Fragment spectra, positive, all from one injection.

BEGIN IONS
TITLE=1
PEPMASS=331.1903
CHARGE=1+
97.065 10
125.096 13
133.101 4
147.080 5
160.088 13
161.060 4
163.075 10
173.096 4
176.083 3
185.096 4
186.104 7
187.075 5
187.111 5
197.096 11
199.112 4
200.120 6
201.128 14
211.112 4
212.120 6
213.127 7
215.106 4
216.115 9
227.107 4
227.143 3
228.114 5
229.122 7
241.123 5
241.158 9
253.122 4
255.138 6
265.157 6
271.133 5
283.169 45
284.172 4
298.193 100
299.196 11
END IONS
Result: Fragments with one fitting formula: 125.096 C8H13O+, 97.065 C6H9O+. Retention 4.3 min.

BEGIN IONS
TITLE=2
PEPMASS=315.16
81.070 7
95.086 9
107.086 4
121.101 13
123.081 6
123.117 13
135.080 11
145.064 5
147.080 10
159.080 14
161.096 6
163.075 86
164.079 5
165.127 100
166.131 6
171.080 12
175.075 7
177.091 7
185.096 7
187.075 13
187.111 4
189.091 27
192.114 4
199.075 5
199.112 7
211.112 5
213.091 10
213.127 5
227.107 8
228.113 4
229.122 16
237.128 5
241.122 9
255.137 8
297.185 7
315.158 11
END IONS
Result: Probably not a sample metabolite as such: calcium adduct ion, CaC16H28O2Na+. Retention 4.3 min.

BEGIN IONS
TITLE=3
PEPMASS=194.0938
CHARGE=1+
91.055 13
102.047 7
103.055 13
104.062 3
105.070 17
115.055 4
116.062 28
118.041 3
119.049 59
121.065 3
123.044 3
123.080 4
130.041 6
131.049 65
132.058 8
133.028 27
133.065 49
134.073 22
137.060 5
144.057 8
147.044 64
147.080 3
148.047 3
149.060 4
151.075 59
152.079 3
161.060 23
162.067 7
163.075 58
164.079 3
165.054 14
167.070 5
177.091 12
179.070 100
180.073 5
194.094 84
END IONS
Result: Probably not a sample metabolite as such: calcium adduct ion, CaC5H18N2O3+. Retention 4.3 min.

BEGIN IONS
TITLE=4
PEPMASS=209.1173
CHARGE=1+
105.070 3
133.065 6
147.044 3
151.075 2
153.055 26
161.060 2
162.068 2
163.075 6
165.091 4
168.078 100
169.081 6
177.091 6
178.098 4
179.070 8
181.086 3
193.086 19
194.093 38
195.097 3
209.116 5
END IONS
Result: Not annotated. Retention 4.3 min.

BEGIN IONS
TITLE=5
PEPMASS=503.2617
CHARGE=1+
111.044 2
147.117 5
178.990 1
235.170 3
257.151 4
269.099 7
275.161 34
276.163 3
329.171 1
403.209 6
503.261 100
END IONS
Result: Fragments with one fitting formula: 147.117 C11H15+, 111.044 C6H7O2+. Retention 4.4 min.

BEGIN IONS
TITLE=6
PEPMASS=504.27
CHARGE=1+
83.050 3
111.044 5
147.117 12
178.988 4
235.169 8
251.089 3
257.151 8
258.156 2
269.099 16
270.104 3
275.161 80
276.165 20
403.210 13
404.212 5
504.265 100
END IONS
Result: Fragments with one fitting formula: 147.117 C11H15+, 111.044 C6H7O2+. Retention 4.4 min.

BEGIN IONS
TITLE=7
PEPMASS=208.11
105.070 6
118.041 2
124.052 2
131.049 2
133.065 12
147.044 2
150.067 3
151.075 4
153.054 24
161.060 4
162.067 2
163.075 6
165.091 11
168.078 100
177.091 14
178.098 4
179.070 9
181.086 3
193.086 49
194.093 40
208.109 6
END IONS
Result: Fragments with one fitting formula: 105.070 C8H9+. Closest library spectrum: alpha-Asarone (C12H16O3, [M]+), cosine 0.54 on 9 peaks; too weak to name it. Retention 4.4 min.

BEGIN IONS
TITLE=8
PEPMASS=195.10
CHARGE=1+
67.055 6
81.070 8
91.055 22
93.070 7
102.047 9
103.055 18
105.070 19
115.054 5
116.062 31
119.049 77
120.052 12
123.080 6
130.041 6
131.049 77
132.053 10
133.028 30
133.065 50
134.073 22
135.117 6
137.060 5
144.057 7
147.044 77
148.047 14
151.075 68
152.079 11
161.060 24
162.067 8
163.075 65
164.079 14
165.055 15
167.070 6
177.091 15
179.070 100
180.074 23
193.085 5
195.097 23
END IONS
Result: Fragments with one fitting formula: 135.117 C10H15+, 105.070 C8H9+, 103.055 C8H7+, 93.070 C7H9+, 91.055 C7H7+, 81.070 C6H9+, 67.055 C5H7+. Retention 4.4 min.

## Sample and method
Species: Euphorbiaceae
Instrument: Q-Exactive Plus
Preparation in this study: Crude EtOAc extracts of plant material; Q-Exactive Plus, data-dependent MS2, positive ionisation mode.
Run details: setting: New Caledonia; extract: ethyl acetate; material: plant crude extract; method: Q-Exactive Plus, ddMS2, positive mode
Data set: New Caledonian Euphorbiaceae part1
MassIVE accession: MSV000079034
